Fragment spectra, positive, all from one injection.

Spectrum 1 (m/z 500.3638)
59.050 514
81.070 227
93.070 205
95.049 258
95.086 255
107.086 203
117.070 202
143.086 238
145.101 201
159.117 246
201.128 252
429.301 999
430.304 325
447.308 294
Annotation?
Low-mass fragments fit 159.117 C12H15+, 145.101 C11H13+, 143.086 C11H11+, 117.070 C9H9+, 107.086 C8H11+, 95.086 C7H11+, 93.070 C7H9+, 81.070 C6H9+, 59.050 C3H7O+. Retention 3.2 min.

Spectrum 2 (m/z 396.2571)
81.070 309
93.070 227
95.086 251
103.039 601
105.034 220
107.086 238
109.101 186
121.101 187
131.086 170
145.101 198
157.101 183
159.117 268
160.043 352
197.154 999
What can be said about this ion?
Tentative composition C18H38NO8+. A better scan would help confirm this. Estimated probability 0.67. Retention 3.2 min.
Annotated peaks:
- 81.070 = C6H9+
- 93.070 = C7H9+
- 95.086 = C7H11+
- 103.039 = C4H7O3+
- 105.034 = C7H5O+
- 107.086 = C8H11+
- 109.101 = C8H13+
- 121.101 = C9H13+
- 131.086 = C10H11+
- 145.101 = C11H13+
- 157.101 = C12H13+
- 159.117 = C12H15+
- 197.154 = C12H21O2+

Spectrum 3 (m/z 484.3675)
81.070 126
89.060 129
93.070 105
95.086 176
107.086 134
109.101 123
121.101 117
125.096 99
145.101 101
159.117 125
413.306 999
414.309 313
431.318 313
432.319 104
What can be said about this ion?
C27H50NO6+; most likely C27H46O6 as [M+NH4]+. No structure assigned. Class: Steroids and steroid derivatives. Estimated probability 0.94. Retention 3.3 min.
Chance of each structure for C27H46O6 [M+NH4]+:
- 0.10 CC(CCCC(C)(O)C(=O)O)C1CCC2C3C(O)CC4CC(O)CCC4(C)C3CC(O)C12C
- 0.05 CC(CCC(O)C(C)C(=O)O)C1CCC2C3C(O)CC4CC(O)CCC4(C)C3CC(O)C12C
- 0.05 CCC1C(O)C2C(CC(O)C3(C)C(C(C)CC(CO)C(=O)O)CCC23)C2(C)CCC(O)CC12
- 0.80 other
Annotated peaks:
- 81.070 = C6H9+
- 93.070 = C7H9+
- 95.086 = C7H11+
- 107.086 = C8H11+
- 109.101 = C8H13+
- 121.101 = C9H13+
- 125.096 = C8H13O+
- 145.101 = C11H13+
- 159.117 = C12H15+
- 413.306 = C27H41O3+ (loss of H9NO3)
- 431.318 = C27H43O4+ (loss of 2 H2O + NH3)

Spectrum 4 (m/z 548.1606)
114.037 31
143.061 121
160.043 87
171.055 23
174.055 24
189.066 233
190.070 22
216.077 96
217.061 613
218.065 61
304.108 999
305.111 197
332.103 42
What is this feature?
C27H26N5O6S+; most likely C27H25N5O6S as [M+H]+. No structure assigned. Retention 3.3 min.

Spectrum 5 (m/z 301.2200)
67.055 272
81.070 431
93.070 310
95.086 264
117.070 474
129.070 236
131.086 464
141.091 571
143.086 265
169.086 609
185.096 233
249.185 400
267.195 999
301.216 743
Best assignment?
Low-mass fragments fit 95.086 C7H11+, 93.070 C7H9+, 81.070 C6H9+, 67.055 C5H7+. Retention 3.5 min.

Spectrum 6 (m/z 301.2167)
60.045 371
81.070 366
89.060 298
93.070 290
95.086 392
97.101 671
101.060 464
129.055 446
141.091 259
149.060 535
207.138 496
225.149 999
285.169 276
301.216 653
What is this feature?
Tentative composition C20H29O2+. Estimated probability 0.66. Retention 3.3 min.
Annotated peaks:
- 81.070 = C6H9+
- 93.070 = C7H9+
- 95.086 = C7H11+
- 97.101 = C7H13+
- 101.060 = C5H9O2+
- 141.091 = C8H13O2+
- 149.060 = C9H9O2+
- 207.138 = C13H19O2+ (loss of C7H10)
- 301.216 = C20H29O2+ precursor

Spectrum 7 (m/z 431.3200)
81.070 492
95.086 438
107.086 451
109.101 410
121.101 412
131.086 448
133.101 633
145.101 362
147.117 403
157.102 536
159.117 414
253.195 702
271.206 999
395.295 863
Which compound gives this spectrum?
Low-mass fragments fit 159.117 C12H15+, 157.102 C12H13+, 147.117 C11H15+, 145.101 C11H13+, 133.101 C10H13+, 131.086 C10H11+, 121.101 C9H13+, 109.101 C8H13+, 107.086 C8H11+, 95.086 C7H11+, 81.070 C6H9+. Retention 3.4 min.

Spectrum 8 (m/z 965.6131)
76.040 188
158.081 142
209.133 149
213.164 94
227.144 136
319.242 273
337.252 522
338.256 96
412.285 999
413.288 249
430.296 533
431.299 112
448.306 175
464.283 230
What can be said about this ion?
Low-mass fragments fit 76.040 C2H6NO2+. Retention 3.0 min.

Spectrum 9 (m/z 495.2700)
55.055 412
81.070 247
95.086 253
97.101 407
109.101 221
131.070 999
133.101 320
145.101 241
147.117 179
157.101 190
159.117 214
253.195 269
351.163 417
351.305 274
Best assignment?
Low-mass fragments fit 159.117 C12H15+, 157.101 C12H13+, 147.117 C11H15+, 145.101 C11H13+, 133.101 C10H13+, 109.101 C8H13+, 97.101 C7H13+, 95.086 C7H11+, 81.070 C6H9+, 55.055 C4H7+. Ranked ion formulas (unconfirmed): C23H44O9P+, score 0.26. Retention 3.1 min.

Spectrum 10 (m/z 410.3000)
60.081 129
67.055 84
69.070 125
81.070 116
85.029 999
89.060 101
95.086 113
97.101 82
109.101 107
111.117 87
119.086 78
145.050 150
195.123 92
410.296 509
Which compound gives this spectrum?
Low-mass fragments fit 119.086 C9H11+, 111.117 C8H15+, 109.101 C8H13+, 97.101 C7H13+, 95.086 C7H11+, 89.060 C4H9O2+, 85.029 C4H5O2+, 81.070 C6H9+, 69.070 C5H9+, 67.055 C5H7+, 60.081 C3H10N+. Possible markers: 85.029 (the acylcarnitine marker). Ranked ion formulas (unconfirmed): C22H40N3O4+, score 0.10. Retention 3.4 min.

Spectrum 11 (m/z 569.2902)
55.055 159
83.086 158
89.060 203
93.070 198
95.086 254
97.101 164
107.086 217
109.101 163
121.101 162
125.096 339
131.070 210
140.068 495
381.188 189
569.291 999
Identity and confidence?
Tentative composition C27H46NaO11+. Another ion of the same compound would help confirm this. Estimated probability 0.53. Retention 3.4 min.
Annotated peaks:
- 55.055 = C4H7+
- 83.086 = C6H11+
- 89.060 = C4H9O2+
- 93.070 = C7H9+
- 95.086 = C7H11+
- 97.101 = C7H13+
- 107.086 = C8H11+
- 109.101 = C8H13+
- 121.101 = C9H13+
- 125.096 = C8H13O+
- 131.070 = C6H11O3+
- 381.188 = C18H30NaO7+
- 569.291 = C27H46NaO11+ precursor

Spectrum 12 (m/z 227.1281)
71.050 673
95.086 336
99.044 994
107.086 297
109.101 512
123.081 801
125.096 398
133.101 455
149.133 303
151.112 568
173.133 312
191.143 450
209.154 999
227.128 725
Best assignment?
The ion is C12H19O4+. Possibly formed in the source. Estimated probability 0.98. Retention 3.1 min.
Annotated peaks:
- 71.050 = C4H7O+
- 95.086 = C7H11+
- 99.044 = C5H7O2+
- 107.086 = C8H11+
- 109.101 = C8H13+
- 123.081 = C8H11O+
- 125.096 = C8H13O+
- 133.101 = C10H13+ (loss of C2H6O4)
- 149.133 = C11H17+ (loss of CH2O4)
- 151.112 = C10H15O+ (loss of C2H4O3)
- 227.128 = C12H19O4+ precursor

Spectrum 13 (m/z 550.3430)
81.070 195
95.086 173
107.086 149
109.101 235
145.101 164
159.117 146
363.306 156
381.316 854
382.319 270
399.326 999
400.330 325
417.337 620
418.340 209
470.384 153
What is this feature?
The ion is C27H52NO8S+. Retention 3.1 min.

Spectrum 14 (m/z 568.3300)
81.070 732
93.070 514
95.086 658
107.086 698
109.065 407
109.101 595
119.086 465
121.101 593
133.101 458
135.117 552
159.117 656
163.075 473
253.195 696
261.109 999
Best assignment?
Tentative composition C30H50NO7S+. A better scan would help confirm this. Estimated probability 0.87. Retention 3.0 min.
Annotated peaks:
- 81.070 = C6H9+
- 93.070 = C7H9+
- 95.086 = C7H11+
- 107.086 = C8H11+
- 109.065 = C7H9O+
- 109.101 = C8H13+
- 119.086 = C9H11+
- 121.101 = C9H13+
- 133.101 = C10H13+
- 135.117 = C10H15+
- 159.117 = C12H15+
- 163.075 = C10H11O2+
- 253.195 = C19H25+

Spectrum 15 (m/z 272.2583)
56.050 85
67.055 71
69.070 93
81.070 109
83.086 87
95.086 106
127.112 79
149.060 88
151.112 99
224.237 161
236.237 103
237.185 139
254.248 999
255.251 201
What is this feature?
C16H34NO2+; most likely C16H33NO2 as [M+H]+. No structure assigned. Estimated probability 0.96. Retention 3.5 min.
Annotated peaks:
- 56.050 = C3H6N+
- 67.055 = C5H7+
- 69.070 = C5H9+
- 81.070 = C6H9+
- 83.086 = C6H11+
- 95.086 = C7H11+
- 127.112 = C8H15O+
- 224.237 = C15H30N+ (loss of CH4O2)
- 236.237 = C16H30N+ (loss of 2 H2O)
- 254.248 = C16H32NO+ (loss of H2O)

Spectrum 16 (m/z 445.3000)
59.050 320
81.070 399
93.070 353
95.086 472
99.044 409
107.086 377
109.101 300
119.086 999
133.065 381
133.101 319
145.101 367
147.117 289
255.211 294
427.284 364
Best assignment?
Low-mass fragments fit 147.117 C11H15+, 145.101 C11H13+, 133.101 C10H13+, 119.086 C9H11+, 109.101 C8H13+, 107.086 C8H11+, 95.086 C7H11+, 93.070 C7H9+, 81.070 C6H9+, 59.050 C3H7O+. Retention 3.4 min.

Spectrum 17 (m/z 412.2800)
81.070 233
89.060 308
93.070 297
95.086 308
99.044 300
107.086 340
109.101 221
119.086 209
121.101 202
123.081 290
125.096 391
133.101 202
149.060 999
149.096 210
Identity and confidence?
Tentative composition C24H39NNaO3+. Another ion of the same compound would help confirm this. Estimated probability 0.74. Retention 3.0 min.
Annotated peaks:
- 81.070 = C6H9+
- 93.070 = C7H9+
- 95.086 = C7H11+
- 99.044 = C5H7O2+
- 107.086 = C8H11+
- 109.101 = C8H13+
- 119.086 = C9H11+
- 121.101 = C9H13+
- 123.081 = C8H11O+
- 125.096 = C8H13O+
- 133.101 = C10H13+
- 149.060 = C9H9O2+
- 149.096 = C10H13O+

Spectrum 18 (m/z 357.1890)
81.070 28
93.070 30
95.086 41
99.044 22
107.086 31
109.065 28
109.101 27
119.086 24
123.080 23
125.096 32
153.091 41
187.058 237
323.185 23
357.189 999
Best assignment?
C16H30NaO7+; most likely C16H30O7 as [M+Na]+. No structure assigned. Estimated probability 0.84. Retention 3.2 min.
Annotated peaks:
- 81.070 = C6H9+
- 93.070 = C7H9+
- 95.086 = C7H11+
- 99.044 = C5H7O2+
- 107.086 = C8H11+
- 109.065 = C7H9O+
- 109.101 = C8H13+
- 119.086 = C9H11+
- 123.080 = C8H11O+
- 125.096 = C8H13O+
- 153.091 = C9H13O2+
- 187.058 = C6H12NaO5+
- 357.189 = C16H30NaO7+ precursor

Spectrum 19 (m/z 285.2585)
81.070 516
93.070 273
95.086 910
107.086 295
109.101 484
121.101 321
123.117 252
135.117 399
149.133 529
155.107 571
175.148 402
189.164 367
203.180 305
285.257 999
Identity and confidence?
Low-mass fragments fit 149.133 C11H17+, 135.117 C10H15+, 123.117 C9H15+, 121.101 C9H13+, 109.101 C8H13+, 107.086 C8H11+, 95.086 C7H11+, 93.070 C7H9+, 81.070 C6H9+. Retention 3.2 min.

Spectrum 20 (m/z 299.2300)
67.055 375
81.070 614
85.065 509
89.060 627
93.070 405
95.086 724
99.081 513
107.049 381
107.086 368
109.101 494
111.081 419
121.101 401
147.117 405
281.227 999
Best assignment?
Low-mass fragments fit 95.086 C7H11+, 93.070 C7H9+, 89.060 C4H9O2+, 81.070 C6H9+, 67.055 C5H7+. Possible markers: 89.060 (polyethylene glycol unit). Retention 3.3 min.

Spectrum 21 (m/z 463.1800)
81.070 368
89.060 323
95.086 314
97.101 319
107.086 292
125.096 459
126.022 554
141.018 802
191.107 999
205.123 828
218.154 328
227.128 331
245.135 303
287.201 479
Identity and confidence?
Low-mass fragments fit 107.086 C8H11+, 97.101 C7H13+, 95.086 C7H11+, 89.060 C4H9O2+, 81.070 C6H9+. Possible markers: 89.060 (polyethylene glycol unit). Retention 3.4 min.

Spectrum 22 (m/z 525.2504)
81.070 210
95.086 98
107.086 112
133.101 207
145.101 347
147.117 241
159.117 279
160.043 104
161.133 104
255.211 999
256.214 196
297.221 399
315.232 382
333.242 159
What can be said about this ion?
Tentative composition C27H41O8S+. Estimated probability 0.54. Retention 2.9 min.
Annotated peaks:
- 81.070 = C6H9+
- 95.086 = C7H11+
- 107.086 = C8H11+
- 133.101 = C10H13+
- 145.101 = C11H13+
- 147.117 = C11H15+
- 159.117 = C12H15+
- 161.133 = C12H17+
- 255.211 = C19H27+
- 297.221 = C21H29O+
- 315.232 = C21H31O2+
- 333.242 = C21H33O3+

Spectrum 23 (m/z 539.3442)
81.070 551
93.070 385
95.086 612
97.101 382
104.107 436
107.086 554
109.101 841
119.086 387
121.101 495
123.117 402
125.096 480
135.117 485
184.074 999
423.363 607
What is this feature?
Low-mass fragments fit 135.117 C10H15+, 123.117 C9H15+, 121.101 C9H13+, 119.086 C9H11+, 109.101 C8H13+, 107.086 C8H11+, 104.107 C5H14NO+, 97.101 C7H13+, 95.086 C7H11+, 93.070 C7H9+, 81.070 C6H9+. Possible markers: 104.107 (choline). Retention 3.4 min.

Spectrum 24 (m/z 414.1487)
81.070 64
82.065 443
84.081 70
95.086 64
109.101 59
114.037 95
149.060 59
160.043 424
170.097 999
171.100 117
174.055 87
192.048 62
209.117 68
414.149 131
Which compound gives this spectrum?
Ranked ion formulas (unconfirmed): C21H24N3O4S+, score 0.63. If right, neutral C21H23N3O4S, [M+H]+. Under C21H24N3O4S+: peaks explained: 209.117 C12H17O3+, 192.048 C10H10NOS+, 174.055 C10H8NO2+, 170.097 C12H12N+, 160.043 C6H10NO2S+, 149.060 C9H9O2+, 114.037 C5H8NS+, 109.101 C8H13+, 95.086 C7H11+, 84.081 C5H10N+, 82.065 C5H8N+, 81.070 C6H9+. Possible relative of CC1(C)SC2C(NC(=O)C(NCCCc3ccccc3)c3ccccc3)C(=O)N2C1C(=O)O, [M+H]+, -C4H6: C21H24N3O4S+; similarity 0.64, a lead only. Retention 3.4 min.

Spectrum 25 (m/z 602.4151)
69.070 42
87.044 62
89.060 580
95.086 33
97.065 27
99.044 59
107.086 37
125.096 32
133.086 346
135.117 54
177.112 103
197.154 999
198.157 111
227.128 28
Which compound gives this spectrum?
Low-mass fragments fit 135.117 C10H15+, 89.060 C4H9O2+, 87.044 C4H7O2+. Possible markers: 89.060 (polyethylene glycol unit). Ranked ion formulas (unconfirmed): C30H62NNaO7P+, score 0.43. Retention 3.2 min.

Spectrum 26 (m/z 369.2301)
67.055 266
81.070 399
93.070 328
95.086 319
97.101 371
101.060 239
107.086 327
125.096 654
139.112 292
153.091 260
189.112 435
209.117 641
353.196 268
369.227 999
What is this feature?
Tentative composition C20H33O6+. Estimated probability 0.64. Retention 3.0 min.
Annotated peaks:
- 67.055 = C5H7+
- 81.070 = C6H9+
- 93.070 = C7H9+
- 95.086 = C7H11+
- 97.101 = C7H13+
- 101.060 = C5H9O2+
- 107.086 = C8H11+
- 125.096 = C8H13O+
- 139.112 = C9H15O+
- 153.091 = C9H13O2+
- 189.112 = C9H17O4+
- 209.117 = C12H17O3+
- 353.196 = C19H29O6+ (loss of CH4)
- 369.227 = C20H33O6+ precursor

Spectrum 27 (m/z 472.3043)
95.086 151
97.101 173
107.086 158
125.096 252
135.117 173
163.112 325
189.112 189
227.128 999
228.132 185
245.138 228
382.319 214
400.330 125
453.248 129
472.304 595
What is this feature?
Tentatively glycodeoxycholic acid, CC(CCC(=O)NCC(=O)O)C1CCC2C3CCC4CC(O)CCC4(C)C3CC(O)C12C or a related isomer (C26H43NO5, [M+Na]+). Another ion of the same compound would help confirm this. Estimated probability 0.61. Retention 3.4 min.
Annotated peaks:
- 95.086 = C7H11+
- 97.101 = C7H13+
- 107.086 = C8H11+
- 125.096 = C8H13O+
- 135.117 = C10H15+
- 163.112 = C11H15O+
- 189.112 = C9H17O4+
- 227.128 = C12H19O4+
- 245.138 = C12H21O5+
- 382.319 = C25H43NaO+•
- 472.304 = C26H43NNaO5+ precursor

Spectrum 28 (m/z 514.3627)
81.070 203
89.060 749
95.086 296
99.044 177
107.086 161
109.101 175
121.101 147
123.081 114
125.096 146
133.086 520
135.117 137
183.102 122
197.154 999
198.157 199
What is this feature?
C24H52NO10+; most likely C24H48O10 as [M+NH4]+. No structure assigned. Estimated probability 0.86. Retention 3.2 min.
Annotated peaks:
- 81.070 = C6H9+
- 89.060 = C4H9O2+
- 95.086 = C7H11+
- 99.044 = C5H7O2+
- 107.086 = C8H11+
- 109.101 = C8H13+
- 121.101 = C9H13+
- 123.081 = C8H11O+
- 125.096 = C8H13O+
- 133.086 = C6H13O3+
- 135.117 = C10H15+
- 183.102 = C10H15O3+
- 197.154 = C12H21O2+

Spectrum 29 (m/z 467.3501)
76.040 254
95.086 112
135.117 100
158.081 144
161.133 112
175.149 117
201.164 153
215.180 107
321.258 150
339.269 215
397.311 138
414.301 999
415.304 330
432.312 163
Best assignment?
[M+NH4]+ of C26H43NO5; probably Glycoursodeoxycholic acid, CC(CCC(=O)NCC(=O)O)C1CCC2C3C(O)CC4CC(O)CCC4(C)C3CCC12C or a near isomer. Class: Steroids and steroid derivatives. Estimated probability 0.82. Retention 3.4 min.
Annotated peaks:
- 76.040 = C2H6NO2+
- 95.086 = C7H11+
- 135.117 = C10H15+
- 158.081 = C7H12NO3+
- 161.133 = C12H17+
- 175.149 = C13H19+
- 201.164 = C15H21+
- 215.180 = C16H23+
- 321.258 = C24H33+
- 339.269 = C24H35O+
- 414.301 = C26H40NO3+ (loss of 2 H2O + NH3)
- 432.312 = C26H42NO4+ (loss of H2O + NH3)

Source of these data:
Source: Homo sapiens
Acquired on: Q Exactive
This injection: material: feces; time: day 3; extract: ethanol-water (9:1); method: C18 reverse phase, positive ESI, Q Exactive
